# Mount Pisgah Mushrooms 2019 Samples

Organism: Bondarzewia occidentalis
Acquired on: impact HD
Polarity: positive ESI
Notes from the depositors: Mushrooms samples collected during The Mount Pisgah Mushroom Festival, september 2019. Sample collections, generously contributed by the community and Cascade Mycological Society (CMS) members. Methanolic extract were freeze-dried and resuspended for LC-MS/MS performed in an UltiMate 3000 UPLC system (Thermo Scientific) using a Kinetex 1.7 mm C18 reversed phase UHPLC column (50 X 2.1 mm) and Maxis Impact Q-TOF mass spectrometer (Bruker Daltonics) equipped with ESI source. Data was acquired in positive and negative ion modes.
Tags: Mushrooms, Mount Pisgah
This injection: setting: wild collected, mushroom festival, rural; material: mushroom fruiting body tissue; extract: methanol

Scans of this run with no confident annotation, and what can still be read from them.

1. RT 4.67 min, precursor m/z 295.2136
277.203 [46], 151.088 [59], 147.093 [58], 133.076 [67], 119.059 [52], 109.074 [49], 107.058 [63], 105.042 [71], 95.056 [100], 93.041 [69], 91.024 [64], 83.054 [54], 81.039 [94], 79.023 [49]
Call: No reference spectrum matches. No formula scored well. Mass differences fit H2O to 277.203. Small ions: 133.076 C8H9N2+.

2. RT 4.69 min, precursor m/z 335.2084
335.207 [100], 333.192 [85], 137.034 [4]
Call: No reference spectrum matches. Formula candidates: C17H27N4O3+ 0.34.

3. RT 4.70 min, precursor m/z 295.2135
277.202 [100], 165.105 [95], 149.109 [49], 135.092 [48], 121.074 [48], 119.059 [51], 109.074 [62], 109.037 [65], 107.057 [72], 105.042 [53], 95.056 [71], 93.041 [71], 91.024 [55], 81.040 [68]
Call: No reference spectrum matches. No formula scored well. Mass differences fit H2O to 277.202. Small ions: 135.092 C8H11N2+.

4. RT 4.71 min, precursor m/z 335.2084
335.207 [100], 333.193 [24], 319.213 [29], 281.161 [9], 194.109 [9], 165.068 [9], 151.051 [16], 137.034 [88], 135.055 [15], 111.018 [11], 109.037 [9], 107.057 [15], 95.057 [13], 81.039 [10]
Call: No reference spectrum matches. Formula candidates: C17H27N4O3+ 0.22.

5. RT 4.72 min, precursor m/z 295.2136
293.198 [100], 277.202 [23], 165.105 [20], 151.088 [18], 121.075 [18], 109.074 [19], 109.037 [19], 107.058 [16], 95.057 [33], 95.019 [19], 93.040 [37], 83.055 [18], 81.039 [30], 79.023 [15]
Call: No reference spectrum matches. No formula scored well. Mass differences fit H2O to 277.202.

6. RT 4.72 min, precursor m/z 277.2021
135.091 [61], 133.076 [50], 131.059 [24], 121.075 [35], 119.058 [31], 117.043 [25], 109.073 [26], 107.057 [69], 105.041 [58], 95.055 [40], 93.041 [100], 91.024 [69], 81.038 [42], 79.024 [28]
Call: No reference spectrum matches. No formula scored well. Small ions: 135.091 C8H11N2+, 133.076 C8H9N2+.

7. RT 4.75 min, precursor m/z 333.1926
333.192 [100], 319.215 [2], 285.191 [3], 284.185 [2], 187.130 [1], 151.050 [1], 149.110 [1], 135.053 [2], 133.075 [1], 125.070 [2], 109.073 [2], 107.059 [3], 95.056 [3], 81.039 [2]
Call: Tentative composition C17H25N4O3+. A better scan would help confirm this.

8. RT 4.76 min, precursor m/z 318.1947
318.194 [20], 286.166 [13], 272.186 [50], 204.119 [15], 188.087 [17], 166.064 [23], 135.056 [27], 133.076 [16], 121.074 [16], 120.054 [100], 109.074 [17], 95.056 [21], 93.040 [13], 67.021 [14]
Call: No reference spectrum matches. No formula scored well. Small ions: 133.076 C8H9N2+.

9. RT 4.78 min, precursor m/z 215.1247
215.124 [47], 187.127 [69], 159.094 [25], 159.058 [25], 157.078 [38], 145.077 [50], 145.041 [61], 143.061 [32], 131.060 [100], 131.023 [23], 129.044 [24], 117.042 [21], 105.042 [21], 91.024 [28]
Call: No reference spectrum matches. No formula scored well.

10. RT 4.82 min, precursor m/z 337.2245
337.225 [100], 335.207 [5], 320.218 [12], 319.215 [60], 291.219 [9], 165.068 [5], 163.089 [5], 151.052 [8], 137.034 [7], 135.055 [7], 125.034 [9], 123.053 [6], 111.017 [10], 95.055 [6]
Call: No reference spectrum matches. Formula candidates: C17H29N4O3+ 0.67. If right, neutral C17H28N4O3, [M+H]+. If C17H29N4O3+: fragment formulas: 319.215 C17H27N4O2+, 291.219 C16H27N4O+, 137.034 C6H5N2O2+, 135.055 C7H7N2O+, 125.034 C5H5N2O2+. Mass differences fit CH2O2 to 291.219.

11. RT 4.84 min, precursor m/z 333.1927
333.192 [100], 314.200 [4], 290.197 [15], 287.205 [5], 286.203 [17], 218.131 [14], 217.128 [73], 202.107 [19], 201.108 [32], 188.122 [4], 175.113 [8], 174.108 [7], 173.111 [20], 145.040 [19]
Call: Tentative composition C17H25N4O3+. A better scan would help confirm this.

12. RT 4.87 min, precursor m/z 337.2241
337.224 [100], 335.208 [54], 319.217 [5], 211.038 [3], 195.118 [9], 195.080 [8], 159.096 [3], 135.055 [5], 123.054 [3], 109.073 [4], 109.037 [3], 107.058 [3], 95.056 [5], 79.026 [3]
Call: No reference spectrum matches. Formula candidates: C17H29N4O3+ 0.20; C16H33O7+ 0.13.

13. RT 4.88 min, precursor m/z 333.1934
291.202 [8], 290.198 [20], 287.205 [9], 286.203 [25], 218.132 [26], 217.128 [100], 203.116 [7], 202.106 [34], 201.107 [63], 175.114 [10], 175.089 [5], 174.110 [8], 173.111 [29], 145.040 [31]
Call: Tentative composition C17H25N4O3+. A better scan would help confirm this.

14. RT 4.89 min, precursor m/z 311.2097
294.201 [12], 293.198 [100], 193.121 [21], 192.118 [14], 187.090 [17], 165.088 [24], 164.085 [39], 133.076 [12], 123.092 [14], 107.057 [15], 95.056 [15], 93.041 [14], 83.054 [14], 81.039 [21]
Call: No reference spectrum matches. No formula scored well. Mass differences fit H2O to 293.198. Small ions: 133.076 C8H9N2+, 123.092 C7H11N2+.

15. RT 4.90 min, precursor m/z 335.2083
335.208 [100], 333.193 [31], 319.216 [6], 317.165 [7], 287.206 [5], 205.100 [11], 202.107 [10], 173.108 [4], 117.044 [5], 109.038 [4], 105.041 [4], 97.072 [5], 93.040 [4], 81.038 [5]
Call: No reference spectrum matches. No formula scored well.

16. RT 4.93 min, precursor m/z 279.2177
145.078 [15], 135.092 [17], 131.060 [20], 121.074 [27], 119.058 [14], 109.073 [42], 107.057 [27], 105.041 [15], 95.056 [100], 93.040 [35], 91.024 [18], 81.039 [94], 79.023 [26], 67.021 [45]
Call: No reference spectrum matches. No formula scored well. Small ions: 135.092 C8H11N2+.

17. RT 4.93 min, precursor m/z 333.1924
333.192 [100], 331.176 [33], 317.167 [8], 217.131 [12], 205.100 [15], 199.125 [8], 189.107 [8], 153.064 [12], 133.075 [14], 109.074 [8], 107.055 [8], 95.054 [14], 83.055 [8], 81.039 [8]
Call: Tentative composition C17H25N4O3+. A better scan would help confirm this.

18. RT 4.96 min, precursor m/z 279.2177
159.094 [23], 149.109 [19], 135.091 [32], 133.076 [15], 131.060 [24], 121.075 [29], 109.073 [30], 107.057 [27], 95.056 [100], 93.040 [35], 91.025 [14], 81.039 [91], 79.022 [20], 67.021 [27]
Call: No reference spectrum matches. No formula scored well. Small ions: 135.091 C8H11N2+, 133.076 C8H9N2+.

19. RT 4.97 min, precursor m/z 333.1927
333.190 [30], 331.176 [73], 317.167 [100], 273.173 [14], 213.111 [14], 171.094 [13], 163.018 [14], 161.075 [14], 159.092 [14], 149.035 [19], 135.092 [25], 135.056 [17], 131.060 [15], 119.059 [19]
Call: Tentative composition C17H25N4O3+. A better scan would help confirm this.

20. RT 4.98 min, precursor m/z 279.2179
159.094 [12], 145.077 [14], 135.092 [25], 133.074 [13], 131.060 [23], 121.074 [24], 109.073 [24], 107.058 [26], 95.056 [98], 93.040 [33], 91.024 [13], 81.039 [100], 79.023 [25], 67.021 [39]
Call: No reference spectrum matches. No formula scored well. Small ions: 135.092 C8H11N2+.

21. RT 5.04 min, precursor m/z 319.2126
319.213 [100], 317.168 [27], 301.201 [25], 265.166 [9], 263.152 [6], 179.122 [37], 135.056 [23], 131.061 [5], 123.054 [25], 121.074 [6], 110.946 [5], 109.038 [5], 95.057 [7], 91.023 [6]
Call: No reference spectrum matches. No formula scored well. Mass differences fit H2O to 301.201. Small ions: 131.061 C8H7N2+.

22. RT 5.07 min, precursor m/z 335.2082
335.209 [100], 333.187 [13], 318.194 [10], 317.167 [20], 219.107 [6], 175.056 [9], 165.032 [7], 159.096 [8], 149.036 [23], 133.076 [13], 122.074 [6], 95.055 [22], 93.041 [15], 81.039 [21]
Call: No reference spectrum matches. No formula scored well. Small ions: 133.076 C8H9N2+.

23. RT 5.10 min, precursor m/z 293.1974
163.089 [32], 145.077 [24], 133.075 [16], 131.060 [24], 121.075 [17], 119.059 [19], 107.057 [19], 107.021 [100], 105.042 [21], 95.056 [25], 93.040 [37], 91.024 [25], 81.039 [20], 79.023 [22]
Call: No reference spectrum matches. No formula scored well. Small ions: 133.075 C8H9N2+, 131.060 C8H7N2+, 121.075 C7H9N2+.

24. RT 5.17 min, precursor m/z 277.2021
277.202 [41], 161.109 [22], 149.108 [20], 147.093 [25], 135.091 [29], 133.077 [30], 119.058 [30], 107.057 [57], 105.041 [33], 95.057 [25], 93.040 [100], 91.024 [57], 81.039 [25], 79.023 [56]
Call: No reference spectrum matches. No formula scored well. Small ions: 135.091 C8H11N2+.

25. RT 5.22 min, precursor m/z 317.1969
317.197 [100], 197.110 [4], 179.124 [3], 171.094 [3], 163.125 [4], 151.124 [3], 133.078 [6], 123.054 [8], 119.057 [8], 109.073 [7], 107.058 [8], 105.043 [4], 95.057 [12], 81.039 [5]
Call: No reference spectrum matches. No formula scored well. Small ions: 151.124 C9H15N2+.

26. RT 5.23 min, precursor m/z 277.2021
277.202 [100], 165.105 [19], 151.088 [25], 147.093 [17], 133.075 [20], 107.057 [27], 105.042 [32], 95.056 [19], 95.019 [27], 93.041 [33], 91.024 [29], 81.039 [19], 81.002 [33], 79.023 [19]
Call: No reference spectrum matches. No formula scored well. Small ions: 133.075 C8H9N2+.

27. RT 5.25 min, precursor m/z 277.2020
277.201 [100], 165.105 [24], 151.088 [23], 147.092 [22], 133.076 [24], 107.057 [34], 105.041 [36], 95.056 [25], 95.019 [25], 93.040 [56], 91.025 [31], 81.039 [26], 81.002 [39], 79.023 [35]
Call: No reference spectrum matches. No formula scored well. Small ions: 133.076 C8H9N2+.

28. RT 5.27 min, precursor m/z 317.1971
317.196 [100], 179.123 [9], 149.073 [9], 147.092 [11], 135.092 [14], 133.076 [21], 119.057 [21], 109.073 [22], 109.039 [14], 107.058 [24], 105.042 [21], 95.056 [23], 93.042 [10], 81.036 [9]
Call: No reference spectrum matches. No formula scored well. Small ions: 135.092 C8H11N2+, 133.076 C8H9N2+, 109.039 C5H5N2O+.

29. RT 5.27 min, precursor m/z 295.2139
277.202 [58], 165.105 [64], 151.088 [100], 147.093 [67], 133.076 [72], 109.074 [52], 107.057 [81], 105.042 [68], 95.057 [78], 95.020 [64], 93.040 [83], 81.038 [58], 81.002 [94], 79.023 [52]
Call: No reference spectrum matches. No formula scored well. Mass differences fit H2O to 277.202. Small ions: 133.076 C8H9N2+.
